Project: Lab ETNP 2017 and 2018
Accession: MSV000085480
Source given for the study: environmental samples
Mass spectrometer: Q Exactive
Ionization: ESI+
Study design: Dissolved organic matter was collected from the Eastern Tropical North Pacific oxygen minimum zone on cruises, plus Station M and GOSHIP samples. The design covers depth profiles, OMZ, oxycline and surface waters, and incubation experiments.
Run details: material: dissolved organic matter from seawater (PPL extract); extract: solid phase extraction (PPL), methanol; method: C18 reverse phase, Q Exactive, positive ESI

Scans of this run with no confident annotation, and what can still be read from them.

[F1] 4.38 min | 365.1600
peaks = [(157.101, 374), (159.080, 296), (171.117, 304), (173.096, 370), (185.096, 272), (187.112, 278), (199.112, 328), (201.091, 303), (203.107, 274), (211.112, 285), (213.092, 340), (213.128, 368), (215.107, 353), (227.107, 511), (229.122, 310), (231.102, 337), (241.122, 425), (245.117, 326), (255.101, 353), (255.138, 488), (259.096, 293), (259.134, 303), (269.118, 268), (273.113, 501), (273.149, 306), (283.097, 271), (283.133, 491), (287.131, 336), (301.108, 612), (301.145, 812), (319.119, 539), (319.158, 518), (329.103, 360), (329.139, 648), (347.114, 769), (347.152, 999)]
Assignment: Losses from the precursor: 2 H2O to 329.139, C2H6O to 319.119, CH2O2 + H2O to 301.145, C6H10O5 to 203.107. Small ions: 171.117 C13H15+, 157.101 C12H13+.

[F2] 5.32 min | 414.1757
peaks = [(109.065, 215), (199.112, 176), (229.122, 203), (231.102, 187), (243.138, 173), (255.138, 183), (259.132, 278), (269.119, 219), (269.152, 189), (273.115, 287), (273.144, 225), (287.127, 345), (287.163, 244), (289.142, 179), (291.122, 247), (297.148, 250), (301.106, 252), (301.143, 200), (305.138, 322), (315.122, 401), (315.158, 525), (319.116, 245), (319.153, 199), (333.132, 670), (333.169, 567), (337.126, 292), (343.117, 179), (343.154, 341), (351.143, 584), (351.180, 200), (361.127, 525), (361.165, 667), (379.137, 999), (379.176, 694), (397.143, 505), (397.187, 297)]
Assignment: Composition C19H28NO9+; not identified further. Another ion of the same compound would help confirm this.

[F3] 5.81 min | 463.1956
peaks = [(93.070, 697, "C7H9+"), (95.049, 582, "C6H7O+"), (97.065, 551, "C6H9O+"), (105.070, 681, "C8H9+"), (109.065, 688, "C7H9O+"), (119.086, 655, "C9H11+"), (123.080, 756, "C8H11O+"), (125.060, 552, "C7H9O2+"), (135.080, 731, "C9H11O+"), (145.102, 663, "C11H13+"), (147.081, 654, "C10H11O+"), (161.096, 787, "C11H13O+"), (163.076, 529, "C10H11O2+"), (171.081, 547, "C12H11O+"), (171.117, 554, "C13H15+"), (173.096, 555, "C12H13O+"), (175.076, 604, "C11H11O2+"), (175.112, 565, "C12H15O+"), (187.112, 631, "C13H15O+"), (197.133, 522, "C15H17+"), (201.091, 684, "C13H13O2+"), (209.133, 543, "C16H17+"), (215.107, 574, "C14H15O2+"), (279.139, 565, "C19H19O2+"), (283.133, 558, "C18H19O3+"), (297.148, 598, "C19H21O3+"), (307.133, 511), (321.148, 570), (339.160, 651, "C21H23O4+"), (353.177, 649), (381.171, 707), (385.167, 617), (399.181, 787, "C23H27O6+ (CH2O2 + H2O lost)"), (401.158, 606), (427.177, 999, "C24H27O7+ (2 H2O lost)"), (445.191, 965)]
Assignment: Best ion formula, uncertain: C24H31O9+.

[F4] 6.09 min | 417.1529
peaks = [(107.086, 321, "C8H11+"), (119.085, 324, "C9H11+"), (147.081, 269, "C10H11O+"), (149.096, 253, "C10H13O+"), (157.102, 254, "C12H13+"), (161.096, 269, "C11H13O+"), (173.096, 285, "C12H13O+"), (189.091, 293, "C12H13O2+"), (197.096, 264, "C14H13O+"), (211.112, 305, "C15H15O+"), (213.128, 258, "C15H17O+"), (225.128, 265, "C16H17O+"), (229.122, 255, "C15H17O2+"), (237.127, 275, "C17H17O+"), (253.122, 324, "C17H17O2+"), (267.138, 351, "C18H19O2+"), (269.154, 253, "C18H21O2+"), (281.153, 300, "C19H21O2+"), (295.133, 292, "C19H19O3+"), (295.169, 279), (306.960, 270), (309.149, 472), (327.159, 507), (337.144, 360), (341.139, 309, "C20H21O5+ (H5NaO3 lost)"), (341.176, 261), (355.154, 624), (355.191, 340), (357.169, 375), (373.164, 524), (375.180, 263), (383.145, 436), (383.190, 378), (387.144, 299), (401.154, 999), (401.199, 516)]
Assignment: C20H26NaO8+; most likely C20H26O8 as [M+Na]+. No structure assigned. Another ion of the same compound would help confirm this.

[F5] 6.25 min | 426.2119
peaks = [(119.086, 138, "C9H11+"), (145.101, 127, "C11H13+"), (171.117, 144, "C13H15+"), (229.122, 172, "C15H17O2+"), (243.139, 132, "C16H19O2+"), (255.138, 134), (257.155, 171), (267.138, 188, "C18H19O2+"), (281.154, 155, "C19H21O2+"), (285.148, 261, "C18H21O3+"), (299.128, 156, "C18H19O4+"), (299.165, 312, "C19H23O3+"), (303.123, 157), (303.160, 203, "C18H23O4+"), (313.144, 175, "C19H21O4+"), (317.139, 132, "C18H21O5+"), (317.176, 180, "C19H25O4+"), (327.159, 364, "C20H23O4+ (CH9NO4 lost)"), (331.117, 132, "C18H19O6+ (C3H13NO2 lost)"), (331.154, 314, "C19H23O5+ (C2H9NO3 lost)"), (345.133, 232, "C19H21O6+ (C2H11NO2 lost)"), (345.170, 653, "C20H25O5+ (CH7NO3 lost)"), (349.128, 149, "C18H21O7+ (C3H11NO lost)"), (355.154, 218, "C21H23O5+ (H9NO3 lost)"), (359.151, 159), (363.140, 305), (363.183, 399), (373.165, 669, "C21H25O6+ (2 H2O + NH3 lost)"), (373.203, 136), (377.161, 159, "C20H25O7+ (CH7NO lost)"), (385.165, 317), (391.136, 366), (391.178, 999), (409.145, 187), (409.191, 601), (426.208, 171, "C21H32NO8+ precursor")]
Assignment: C21H32NO8+; most likely C21H28O8 as [M+NH4]+. No structure assigned.

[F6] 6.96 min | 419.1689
peaks = [(93.070, 53, "C7H9+"), (107.086, 73, "C8H11+"), (109.065, 52, "C7H9O+"), (119.086, 49, "C9H11+"), (121.101, 51, "C9H13+"), (133.101, 50, "C10H13+"), (135.080, 67, "C9H11O+"), (145.101, 52, "C11H13+"), (149.096, 52, "C10H13O+"), (157.101, 54, "C12H13+"), (161.096, 49, "C11H13O+"), (171.117, 55, "C13H15+"), (173.096, 53, "C12H13O+"), (215.107, 54, "C14H15O2+"), (225.128, 54, "C16H17O+"), (239.144, 58, "C17H19O+"), (253.159, 50, "C18H21O+"), (267.138, 61, "C18H19O2+"), (281.153, 58, "C19H21O2+"), (295.133, 51, "C19H19O3+"), (295.170, 64, "C20H23O2+"), (299.165, 52, "C19H23O3+"), (309.185, 64), (313.143, 49, "C19H21O4+"), (327.160, 63, "C20H23O4+ (C2H4O4 lost)"), (337.181, 65), (355.154, 62, "C21H23O5+ (CH2O2 + H2O lost)"), (355.192, 89), (373.163, 53), (373.204, 71), (383.146, 53), (383.189, 85), (387.142, 52), (401.151, 143), (401.200, 128), (419.168, 999, "C22H27O8+ precursor")]
Assignment: Best ion formula, uncertain: C22H27O8+. This scan alone may not settle the call.

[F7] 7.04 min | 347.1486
peaks = [(107.085, 82, "C8H11+"), (119.086, 103, "C9H11+"), (121.101, 76, "C9H13+"), (133.101, 89, "C10H13+"), (145.101, 89, "C11H13+"), (157.101, 136, "C12H13+"), (159.117, 103, "C12H15+"), (161.096, 79, "C11H13O+"), (169.101, 80, "C13H13+"), (171.117, 150, "C13H15+"), (173.096, 85, "C12H13O+"), (183.117, 92, "C14H15+"), (185.133, 102, "C14H17+"), (187.112, 77, "C13H15O+"), (195.117, 79, "C15H15+"), (197.133, 83, "C15H17+"), (199.112, 113, "C14H15O+"), (211.112, 97, "C15H15O+"), (213.127, 103, "C15H17O+"), (227.107, 84, "C15H15O2+"), (227.143, 83, "C16H19O+"), (241.123, 150, "C16H17O2+"), (241.159, 102, "C17H21O+"), (255.138, 129, "C17H19O2+ (C2H4O4 lost)"), (265.159, 78), (269.154, 140, "C18H21O2+ (CH2O4 lost)"), (283.133, 167, "C18H19O3+ (CH2O2 + H2O lost)"), (283.169, 274), (285.184, 82), (287.165, 115), (301.144, 153, "C18H21O4+ (CH2O2 lost)"), (301.180, 247), (311.164, 188), (329.138, 215, "C19H21O5+ (H2O lost)"), (329.175, 386), (347.147, 999, "C19H23O6+ precursor")]
Assignment: C19H23O6+; most likely C19H22O6 as [M+H]+. No structure assigned.

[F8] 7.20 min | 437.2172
peaks = [(93.070, 495, "C7H9+"), (95.086, 626, "C7H11+"), (107.086, 564, "C8H11+"), (109.065, 500, "C7H9O+"), (119.086, 563, "C9H11+"), (121.101, 649, "C9H13+"), (123.080, 638, "C8H11O+"), (133.101, 589, "C10H13+"), (135.080, 502, "C9H11O+"), (145.101, 422, "C11H13+"), (149.096, 545, "C10H13O+"), (159.117, 452, "C12H15+"), (171.117, 454, "C13H15+"), (173.096, 469, "C12H13O+"), (185.133, 448, "C14H17+"), (187.112, 517, "C13H15O+"), (201.091, 453, "C13H13O2+"), (201.128, 462, "C14H17O+"), (215.107, 523, "C14H15O2+"), (227.143, 474, "C16H19O+"), (231.101, 429, "C14H15O3+"), (255.138, 436, "C17H19O2+"), (267.138, 458), (269.155, 418), (271.134, 444), (313.144, 454), (323.165, 454), (341.175, 595, "C21H25O4+ (C2H8O4 lost)"), (355.191, 639, "C22H27O4+ (CH6O4 lost)"), (359.149, 480, "C20H23O6+ (C3H10O2 lost)"), (373.202, 999, "C22H29O5+ (CH2O2 + H2O lost)"), (383.186, 616, "C23H27O5+ (3 H2O lost)"), (401.157, 475), (401.198, 747), (419.164, 638), (419.207, 749, "C23H31O7+ (H2O lost)")]
Assignment: Best ion formula, uncertain: C23H33O8+.

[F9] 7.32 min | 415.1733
peaks = [(93.070, 469, "C7H9+"), (95.086, 464, "C7H11+"), (107.086, 605, "C8H11+"), (109.065, 436, "C7H9O+"), (119.086, 710, "C9H11+"), (133.102, 481, "C10H13+"), (149.096, 466, "C10H13O+"), (157.101, 605, "C12H13+"), (159.081, 499, "C11H11O+"), (161.097, 475, "C11H13O+"), (171.116, 526, "C13H15+"), (173.097, 503, "C12H13O+"), (187.112, 516, "C13H15O+"), (189.091, 386, "C12H13O2+"), (195.117, 469, "C15H15+"), (209.133, 392, "C16H17+"), (211.112, 376, "C15H15O+"), (225.127, 387, "C16H17O+"), (243.139, 387, "C16H19O2+"), (251.144, 521, "C18H19O+"), (255.138, 379, "C17H19O2+"), (293.154, 412, "C20H21O2+"), (307.168, 394, "C19H24NaO2+"), (311.164, 399, "C20H23O3+"), (321.149, 428, "C21H21O3+ (H7NaO4 lost)"), (325.180, 404), (335.164, 467), (335.202, 385), (339.159, 401, "C21H23O4+ (H5NaO3 lost)"), (353.174, 999), (353.212, 553), (355.191, 497), (371.185, 623), (381.168, 536), (399.176, 931), (399.226, 807)]
Assignment: C21H28NaO7+; most likely C21H28O7 as [M+Na]+. No structure assigned. Another ion of the same compound would help confirm this.

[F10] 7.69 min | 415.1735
peaks = [(81.070, 40, "C6H9+"), (83.049, 35, "C5H7O+"), (93.070, 57, "C7H9+"), (95.086, 40, "C7H11+"), (105.070, 40, "C8H9+"), (107.086, 57, "C8H11+"), (109.065, 33, "C7H9O+"), (109.101, 45, "C8H13+"), (119.085, 50, "C9H11+"), (123.081, 56, "C8H11O+"), (133.101, 75, "C10H13+"), (135.081, 36, "C9H11O+"), (145.101, 53, "C11H13+"), (157.101, 51, "C12H13+"), (159.081, 47, "C11H11O+"), (159.117, 44, "C12H15+"), (163.076, 37, "C10H11O2+"), (165.092, 35, "C10H13O2+"), (171.117, 40, "C13H15+"), (173.096, 35, "C12H13O+"), (175.112, 45, "C12H15O+"), (183.117, 48, "C14H15+"), (195.118, 39, "C15H15+"), (211.112, 45, "C15H15O+"), (217.123, 35, "C14H17O2+"), (263.143, 33, "C19H19O+"), (337.179, 37, "C20H26NaO3+ (CH2O4 lost)"), (351.195, 53), (369.205, 55), (371.183, 51, "C20H28NaO5+ (CO2 lost)"), (374.163, 48), (379.189, 38), (380.180, 39), (397.161, 56, "C21H26NaO6+ (H2O lost)"), (397.202, 134), (415.173, 999, "C21H28NaO7+ precursor")]
Assignment: Best ion formula, uncertain: C21H28NaO7+. Another ion of the same compound would help confirm this.

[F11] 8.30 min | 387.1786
peaks = [(95.086, 56, "C7H11+"), (107.086, 44, "C8H11+"), (109.101, 42, "C8H13+"), (119.085, 54, "C9H11+"), (121.101, 44, "C9H13+"), (133.101, 44, "C10H13+"), (137.096, 35, "C9H13O+"), (145.101, 53, "C11H13+"), (159.117, 46, "C12H15+"), (161.095, 44, "C11H13O+"), (167.071, 35, "C9H11O3+"), (171.117, 64, "C13H15+"), (185.131, 43), (189.091, 46, "C12H13O2+"), (197.133, 35, "C15H17+"), (209.134, 36), (211.111, 55, "C15H15O+"), (213.128, 43, "C15H17O+"), (229.123, 40, "C15H17O2+"), (239.145, 40), (241.122, 34, "C16H17O2+"), (267.137, 37, "C18H19O2+"), (277.160, 40), (281.154, 51, "C19H21O2+"), (295.169, 42, "C20H23O2+ (H5NaO4 lost)"), (299.164, 43, "C19H23O3+ (CH5NaO3 lost)"), (323.164, 49), (323.201, 43), (327.195, 42), (341.176, 51), (341.212, 57), (346.170, 68), (355.154, 43), (369.167, 107, "C20H26NaO5+ (H2O lost)"), (369.207, 87), (387.178, 999, "C20H28NaO6+ precursor")]
Assignment: C20H28NaO6+; most likely C20H28O6 as [M+Na]+. No structure assigned. This scan alone may not settle the call.

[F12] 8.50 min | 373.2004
peaks = [(93.070, 62, "C7H9+"), (95.086, 46, "C7H11+"), (109.065, 43, "C7H9O+"), (109.101, 52, "C8H13+"), (119.086, 57, "C9H11+"), (135.080, 51, "C9H11O+"), (145.101, 76, "C11H13+"), (147.081, 55, "C10H11O+"), (161.096, 50, "C11H13O+"), (171.117, 59, "C13H15+"), (185.133, 53, "C14H17+"), (187.111, 54, "C13H15O+"), (191.106, 46, "C12H15O2+"), (195.102, 72, "C11H15O3+"), (195.117, 46, "C15H15+"), (225.129, 77), (229.122, 59, "C15H17O2+"), (239.143, 55, "C17H19O+"), (251.143, 43, "C18H19O+"), (253.159, 58, "C18H21O+"), (267.138, 55, "C18H19O2+"), (281.154, 54, "C19H21O2+ (C3H8O3 lost)"), (281.192, 57), (295.135, 47), (295.168, 62), (299.199, 44), (309.151, 61), (309.186, 119, "C21H25O2+ (CH2O2 + H2O lost)"), (313.180, 56, "C20H25O3+ (C2H4O2 lost)"), (327.158, 53), (327.194, 78), (337.181, 72, "C22H25O3+ (2 H2O lost)"), (341.138, 58), (355.154, 75), (355.191, 212, "C22H27O4+ (H2O lost)"), (373.200, 999, "C22H29O5+ precursor")]
Assignment: Best ion formula, uncertain: C22H29O5+.

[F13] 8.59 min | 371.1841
peaks = [(95.086, 45, "C7H11+"), (107.086, 65, "C8H11+"), (109.101, 53, "C8H13+"), (119.085, 46, "C9H11+"), (121.101, 46, "C9H13+"), (123.080, 44, "C8H11O+"), (135.080, 40, "C9H11O+"), (143.086, 47, "C11H11+"), (161.096, 47, "C11H13O+"), (173.097, 35, "C12H13O+"), (177.091, 39, "C11H13O2+"), (183.117, 46, "C14H15+"), (195.117, 63, "C15H15+"), (197.131, 42), (207.117, 35), (209.097, 35), (209.131, 39), (211.112, 46, "C15H15O+"), (223.149, 37, "C17H19+"), (225.128, 57, "C16H17O+"), (237.129, 35), (237.164, 49, "C18H21+"), (251.105, 37, "C15H16NaO2+"), (265.159, 46, "C19H21O+"), (281.189, 42), (307.171, 62), (307.203, 35), (309.186, 35), (325.180, 51), (327.195, 51), (330.176, 69), (339.159, 43), (353.137, 61), (353.175, 132), (353.212, 65), (371.184, 999, "C20H28NaO5+ precursor")]
Assignment: Best ion formula, uncertain: C20H28NaO5+. Another ion of the same compound would help confirm this.

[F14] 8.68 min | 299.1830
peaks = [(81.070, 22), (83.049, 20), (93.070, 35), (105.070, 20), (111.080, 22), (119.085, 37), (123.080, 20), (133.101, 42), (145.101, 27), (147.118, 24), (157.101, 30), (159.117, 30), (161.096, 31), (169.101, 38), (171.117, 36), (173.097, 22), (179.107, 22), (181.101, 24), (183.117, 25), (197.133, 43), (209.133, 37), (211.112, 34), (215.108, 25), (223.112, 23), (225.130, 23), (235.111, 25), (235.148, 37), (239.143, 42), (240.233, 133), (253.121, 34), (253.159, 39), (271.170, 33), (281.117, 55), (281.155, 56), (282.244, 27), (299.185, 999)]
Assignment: Small ions: 171.117 C13H15+, 169.101 C13H13+, 159.117 C12H15+, 157.101 C12H13+, 145.101 C11H13+, 133.101 C10H13+, 119.085 C9H11+, 105.070 C8H9+, 93.070 C7H9+, 83.049 C5H7O+, 81.070 C6H9+.

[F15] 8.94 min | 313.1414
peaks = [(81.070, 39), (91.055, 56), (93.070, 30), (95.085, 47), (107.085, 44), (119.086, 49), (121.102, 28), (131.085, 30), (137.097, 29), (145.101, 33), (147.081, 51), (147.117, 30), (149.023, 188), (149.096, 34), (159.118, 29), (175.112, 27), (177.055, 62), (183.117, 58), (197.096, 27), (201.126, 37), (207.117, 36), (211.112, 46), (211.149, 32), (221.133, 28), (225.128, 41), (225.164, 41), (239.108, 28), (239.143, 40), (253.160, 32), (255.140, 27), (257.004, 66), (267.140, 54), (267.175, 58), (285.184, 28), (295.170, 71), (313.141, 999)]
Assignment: Small ions: 149.096 C10H13O+, 147.117 C11H15+, 145.101 C11H13+, 131.085 C10H11+, 121.102 C9H13+, 119.086 C9H11+, 93.070 C7H9+, 91.055 C7H7+, 81.070 C6H9+.

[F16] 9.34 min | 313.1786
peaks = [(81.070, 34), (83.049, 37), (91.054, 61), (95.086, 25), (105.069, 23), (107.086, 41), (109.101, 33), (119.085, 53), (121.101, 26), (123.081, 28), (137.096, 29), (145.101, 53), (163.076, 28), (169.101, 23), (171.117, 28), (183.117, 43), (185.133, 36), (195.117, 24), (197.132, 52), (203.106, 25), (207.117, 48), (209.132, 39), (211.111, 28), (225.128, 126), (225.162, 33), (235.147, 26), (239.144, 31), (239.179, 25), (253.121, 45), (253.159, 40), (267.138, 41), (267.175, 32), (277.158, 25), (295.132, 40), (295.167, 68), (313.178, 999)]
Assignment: Losses from the precursor: H2O to 295.167, 2 H2O to 277.158, C2H6O to 267.138, C2H2O3 to 239.179. Small ions: 171.117 C13H15+, 169.101 C13H13+, 145.101 C11H13+, 137.096 C9H13O+, 123.081 C8H11O+, 121.101 C9H13+, 119.085 C9H11+, 109.101 C8H13+, 107.086 C8H11+, 105.069 C8H9+, 95.086 C7H11+, 91.054 C7H7+, 83.049 C5H7O+, 81.070 C6H9+.
